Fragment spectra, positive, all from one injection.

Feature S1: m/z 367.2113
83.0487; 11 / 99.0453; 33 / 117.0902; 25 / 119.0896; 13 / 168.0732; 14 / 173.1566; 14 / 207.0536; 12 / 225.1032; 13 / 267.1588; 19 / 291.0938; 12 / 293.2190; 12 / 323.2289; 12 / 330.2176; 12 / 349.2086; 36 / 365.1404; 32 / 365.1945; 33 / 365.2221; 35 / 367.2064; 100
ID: Tentative composition C20H31O6+. A better scan would help confirm this. tR 3.7 min.

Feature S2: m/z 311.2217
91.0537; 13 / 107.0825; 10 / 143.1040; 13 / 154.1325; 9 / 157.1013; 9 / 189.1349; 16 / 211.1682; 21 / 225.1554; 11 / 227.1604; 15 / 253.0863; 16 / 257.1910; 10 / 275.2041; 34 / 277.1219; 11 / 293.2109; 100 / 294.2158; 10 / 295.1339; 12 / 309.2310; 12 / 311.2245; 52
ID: Neutral losses: H2O to 293.2109. Small ions: 91.0537 C7H7+. tR 3.7 min.

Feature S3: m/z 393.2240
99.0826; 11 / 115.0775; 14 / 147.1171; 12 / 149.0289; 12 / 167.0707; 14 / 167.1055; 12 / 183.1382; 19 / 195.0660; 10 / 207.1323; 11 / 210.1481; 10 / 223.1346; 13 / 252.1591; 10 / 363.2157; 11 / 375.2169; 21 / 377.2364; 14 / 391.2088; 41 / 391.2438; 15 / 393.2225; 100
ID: Tentative composition C20H34NaO6+. A better scan would help confirm this. tR 3.8 min.

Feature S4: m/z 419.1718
157.0884; 19 / 163.0468; 19 / 163.0855; 22 / 174.0654; 27 / 205.0835; 100 C12H13O3+ / 206.0924; 18 / 217.0850; 27 C13H13O3+ / 235.0959; 21 C13H15O4+ / 236.1039; 21 / 275.1298; 18 / 315.0912; 18 / 319.0989; 31 / 331.1133; 23 C18H19O6+ / 363.2192; 19 / 375.1864; 21 / 383.1473; 54 C22H23O6+ / 401.1607; 40 C22H25O7+ / 401.2140; 20
ID: Tentatively syringaresinol, COc1cc(C2OCC3C(c4cc(OC)c(O)c(OC)c4)OCC23)cc(OC)c1O or a related isomer (C22H26O8, [M+H]+). tR 3.7 min.
Candidates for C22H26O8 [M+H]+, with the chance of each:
- syringaresinol, COc1cc(C2OCC3C(c4cc(OC)c(O)c(OC)c4)OCC23)cc(OC)c1O 24%
- not listed 76%

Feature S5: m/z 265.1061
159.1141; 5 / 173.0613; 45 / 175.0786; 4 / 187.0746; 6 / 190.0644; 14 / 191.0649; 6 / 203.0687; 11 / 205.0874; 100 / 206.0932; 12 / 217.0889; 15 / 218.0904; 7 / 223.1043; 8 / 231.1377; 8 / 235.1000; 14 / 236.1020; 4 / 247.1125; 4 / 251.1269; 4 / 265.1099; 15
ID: Ion formula C14H17O5+; adduct and structure open. A better scan would help confirm this. tR 3.6 min.

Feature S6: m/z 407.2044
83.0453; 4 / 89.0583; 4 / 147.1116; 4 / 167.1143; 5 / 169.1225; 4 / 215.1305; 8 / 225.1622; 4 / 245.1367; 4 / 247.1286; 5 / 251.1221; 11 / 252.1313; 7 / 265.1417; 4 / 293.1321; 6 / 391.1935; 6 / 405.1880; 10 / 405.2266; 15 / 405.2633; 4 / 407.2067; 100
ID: Tentative composition C22H31O7+. A better scan would help confirm this. tR 3.7 min.

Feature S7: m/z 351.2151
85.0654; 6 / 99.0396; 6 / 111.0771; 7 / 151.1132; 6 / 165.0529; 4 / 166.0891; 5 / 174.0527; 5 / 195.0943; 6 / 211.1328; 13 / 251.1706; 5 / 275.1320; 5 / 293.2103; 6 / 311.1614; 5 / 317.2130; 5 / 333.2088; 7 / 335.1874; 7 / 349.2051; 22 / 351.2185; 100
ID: Small ions: 85.0654 C5H9O+. tR 3.7 min.

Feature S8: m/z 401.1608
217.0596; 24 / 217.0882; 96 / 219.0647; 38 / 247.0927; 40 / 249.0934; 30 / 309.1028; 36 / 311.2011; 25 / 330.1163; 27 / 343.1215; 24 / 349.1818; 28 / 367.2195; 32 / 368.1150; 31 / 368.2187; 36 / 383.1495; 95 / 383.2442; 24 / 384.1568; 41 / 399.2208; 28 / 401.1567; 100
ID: Ion formula C22H25O7+; adduct and structure open. A better scan would help confirm this. Much of the strong signal is not assigned to this ion. tR 3.7 min.

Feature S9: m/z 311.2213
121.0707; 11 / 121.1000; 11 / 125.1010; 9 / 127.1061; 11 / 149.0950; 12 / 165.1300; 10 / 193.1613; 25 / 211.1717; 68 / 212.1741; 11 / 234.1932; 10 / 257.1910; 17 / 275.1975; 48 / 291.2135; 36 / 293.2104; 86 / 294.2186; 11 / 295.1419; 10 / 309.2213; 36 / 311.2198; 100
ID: Likely formula C18H30O4 ([M+H]+, ion C18H31O4+). tR 3.7 min.

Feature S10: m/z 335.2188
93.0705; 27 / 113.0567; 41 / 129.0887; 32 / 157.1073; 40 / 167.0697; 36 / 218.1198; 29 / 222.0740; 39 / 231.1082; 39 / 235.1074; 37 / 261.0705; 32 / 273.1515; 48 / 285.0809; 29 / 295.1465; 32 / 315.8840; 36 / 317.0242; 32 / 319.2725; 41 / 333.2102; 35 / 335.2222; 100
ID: Tentative composition C20H31O4+. A better scan would help confirm this. Much of the strong signal is not assigned to this ion. tR 3.7 min.

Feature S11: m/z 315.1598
107.0495; 100 C7H7O+ / 121.1018; 7 C9H13+ / 133.0654; 72 C9H9O+ / 149.0619; 57 / 150.0479; 14 / 165.1002; 6 / 177.0699; 7 / 177.0962; 24 / 189.0294; 7 / 191.0893; 10 / 191.1084; 14 / 212.0750; 8 / 251.0894; 6 / 278.1328; 9 / 279.1613; 6 / 296.1259; 11 / 297.1522; 29 / 298.1456; 8
ID: Likely formula C19H22O4 ([M+H]+, ion C19H23O4+). tR 3.7 min.

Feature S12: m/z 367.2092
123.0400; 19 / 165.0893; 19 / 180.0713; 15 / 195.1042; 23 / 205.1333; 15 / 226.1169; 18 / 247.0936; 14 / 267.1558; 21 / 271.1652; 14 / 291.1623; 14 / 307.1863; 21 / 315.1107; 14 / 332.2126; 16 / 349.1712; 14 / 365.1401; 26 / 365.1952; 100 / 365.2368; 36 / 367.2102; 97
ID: Tentative composition C20H31O6+. A better scan would help confirm this. Much of the strong signal is not assigned to this ion. tR 3.8 min.

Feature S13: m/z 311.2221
125.0970; 10 / 127.0747; 15 C7H11O2+ / 155.1080; 12 / 165.1238; 9 / 169.1190; 8 / 177.1270; 11 C12H17O+ / 193.1575; 47 C13H21O+ / 194.1611; 8 / 207.1388; 8 / 211.1681; 100 C13H23O2+ / 212.1689; 11 / 257.1873; 12 C18H25O+ / 275.2030; 30 / 291.1860; 9 / 293.2057; 49 / 294.2093; 11 / 295.1903; 14 C17H27O4+ / 311.2194; 58 C18H31O4+ precursor
ID: Likely formula C18H30O4 ([M+H]+, ion C18H31O4+). A better scan would help confirm this. tR 3.8 min.

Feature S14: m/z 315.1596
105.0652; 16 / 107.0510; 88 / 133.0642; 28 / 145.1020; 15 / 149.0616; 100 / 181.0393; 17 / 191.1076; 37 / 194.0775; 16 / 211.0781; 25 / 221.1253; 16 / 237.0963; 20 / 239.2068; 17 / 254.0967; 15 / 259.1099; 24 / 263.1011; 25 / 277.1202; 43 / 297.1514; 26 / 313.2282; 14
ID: Tentative composition C19H23O4+. Much of the strong signal is not assigned to this ion. tR 3.7 min.

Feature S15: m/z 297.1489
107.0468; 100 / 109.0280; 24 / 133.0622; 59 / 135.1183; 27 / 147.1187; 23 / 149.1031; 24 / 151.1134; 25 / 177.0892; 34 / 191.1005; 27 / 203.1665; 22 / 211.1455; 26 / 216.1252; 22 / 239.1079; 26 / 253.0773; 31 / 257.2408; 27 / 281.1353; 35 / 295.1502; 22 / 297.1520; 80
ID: Unknown. tR 3.7 min.

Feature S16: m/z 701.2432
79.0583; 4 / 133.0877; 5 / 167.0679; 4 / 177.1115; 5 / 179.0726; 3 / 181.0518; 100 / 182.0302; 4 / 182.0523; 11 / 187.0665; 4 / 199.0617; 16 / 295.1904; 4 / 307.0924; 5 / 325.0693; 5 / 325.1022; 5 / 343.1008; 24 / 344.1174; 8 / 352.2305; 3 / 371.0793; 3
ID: Tentative composition C35H41O15+. A better scan would help confirm this. Much of the strong signal is not assigned to this ion. tR 3.7 min.

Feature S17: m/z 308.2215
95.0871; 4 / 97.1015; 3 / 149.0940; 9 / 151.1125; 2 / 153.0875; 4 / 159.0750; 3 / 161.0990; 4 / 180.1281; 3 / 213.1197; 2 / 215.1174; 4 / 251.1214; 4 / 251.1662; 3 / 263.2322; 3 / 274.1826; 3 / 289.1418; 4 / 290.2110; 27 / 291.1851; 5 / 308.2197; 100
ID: Likely formula C18H29NO3 ([M+H]+, ion C18H30NO3+). tR 3.7 min.

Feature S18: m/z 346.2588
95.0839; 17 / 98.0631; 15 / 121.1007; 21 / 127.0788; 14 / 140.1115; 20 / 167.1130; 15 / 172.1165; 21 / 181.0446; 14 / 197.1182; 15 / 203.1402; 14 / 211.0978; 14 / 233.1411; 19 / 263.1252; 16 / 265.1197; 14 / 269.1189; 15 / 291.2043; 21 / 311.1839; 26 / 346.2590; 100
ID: Tentative composition C18H36NO5+. A better scan would help confirm this. Much of the strong signal is not assigned to this ion. tR 3.6 min.

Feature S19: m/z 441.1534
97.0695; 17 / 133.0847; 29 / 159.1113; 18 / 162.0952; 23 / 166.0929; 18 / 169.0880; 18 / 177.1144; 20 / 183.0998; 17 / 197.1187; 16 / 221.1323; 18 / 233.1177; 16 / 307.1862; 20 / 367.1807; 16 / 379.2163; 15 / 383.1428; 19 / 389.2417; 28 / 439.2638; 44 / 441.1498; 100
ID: Tentative composition C22H26NaO8+. A better scan would help confirm this. tR 3.7 min.

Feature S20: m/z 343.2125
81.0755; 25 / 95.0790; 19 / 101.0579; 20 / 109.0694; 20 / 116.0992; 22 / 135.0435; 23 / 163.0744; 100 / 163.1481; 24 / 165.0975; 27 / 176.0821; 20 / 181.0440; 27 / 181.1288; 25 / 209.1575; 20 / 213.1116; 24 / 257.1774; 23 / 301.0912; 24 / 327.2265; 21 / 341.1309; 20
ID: Neutral losses: C6H12O6 to 163.1481. Small ions: 163.1481 C12H19+. Tentative formulas, best first: C19H27N4O2+ (score 0.08, explains 47%). tR 3.7 min.

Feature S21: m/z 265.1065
145.0700; 9 / 158.0711; 7 / 167.0756; 7 / 173.0596; 42 C11H9O2+ / 174.0663; 6 / 190.0629; 32 / 191.1038; 7 / 203.0768; 13 / 205.0851; 100 C12H13O3+ / 205.1233; 6 / 206.0910; 13 / 217.0839; 25 C13H13O3+ / 231.1373; 7 / 235.0956; 18 C13H15O4+ / 246.1929; 8 / 247.1704; 10 / 249.1422; 11 / 265.1039; 10 C14H17O5+ precursor
ID: Ion formula C14H17O5+; adduct and structure open. A better scan would help confirm this. tR 3.6 min.

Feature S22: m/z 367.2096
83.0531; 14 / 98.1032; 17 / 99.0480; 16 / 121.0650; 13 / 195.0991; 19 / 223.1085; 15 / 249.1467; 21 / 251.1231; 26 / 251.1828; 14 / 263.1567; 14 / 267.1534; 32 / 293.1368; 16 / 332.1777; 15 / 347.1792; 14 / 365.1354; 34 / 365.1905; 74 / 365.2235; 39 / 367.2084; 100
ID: Tentative composition C18H32NaO6+. A better scan would help confirm this. tR 3.7 min.

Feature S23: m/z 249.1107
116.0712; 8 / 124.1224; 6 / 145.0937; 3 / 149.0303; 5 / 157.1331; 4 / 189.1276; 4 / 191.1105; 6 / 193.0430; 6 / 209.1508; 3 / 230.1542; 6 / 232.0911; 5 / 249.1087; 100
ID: Tentative composition C12H18NaO4+. A better scan would help confirm this. tR 3.7 min.

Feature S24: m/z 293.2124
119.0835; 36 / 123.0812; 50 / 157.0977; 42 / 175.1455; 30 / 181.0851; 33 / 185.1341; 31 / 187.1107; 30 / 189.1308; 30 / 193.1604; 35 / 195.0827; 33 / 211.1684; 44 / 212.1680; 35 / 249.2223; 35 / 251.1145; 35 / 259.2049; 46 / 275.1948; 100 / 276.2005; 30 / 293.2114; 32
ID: Tentative composition C18H29O3+. A better scan would help confirm this. Much of the strong signal is not assigned to this ion. tR 3.8 min.

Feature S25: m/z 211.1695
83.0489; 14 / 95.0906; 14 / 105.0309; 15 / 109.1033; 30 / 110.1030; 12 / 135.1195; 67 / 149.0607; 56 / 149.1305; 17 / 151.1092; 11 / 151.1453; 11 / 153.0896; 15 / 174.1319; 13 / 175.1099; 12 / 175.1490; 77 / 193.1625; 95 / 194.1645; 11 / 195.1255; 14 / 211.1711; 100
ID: Neutral losses: 2 H2O to 175.1490. tR 3.6 min.

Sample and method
Source: Homo sapiens
MS platform: maXis
Study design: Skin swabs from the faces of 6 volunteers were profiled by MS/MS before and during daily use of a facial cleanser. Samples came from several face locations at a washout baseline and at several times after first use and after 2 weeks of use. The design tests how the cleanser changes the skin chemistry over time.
Preparation in this study: Skin swabs from face locations; LC-MS/MS on a maXis QTOF instrument.
Material: facial skin swab
Time: day 1, 4 hours after first use
Treatment: Colgate facial cleanser
Data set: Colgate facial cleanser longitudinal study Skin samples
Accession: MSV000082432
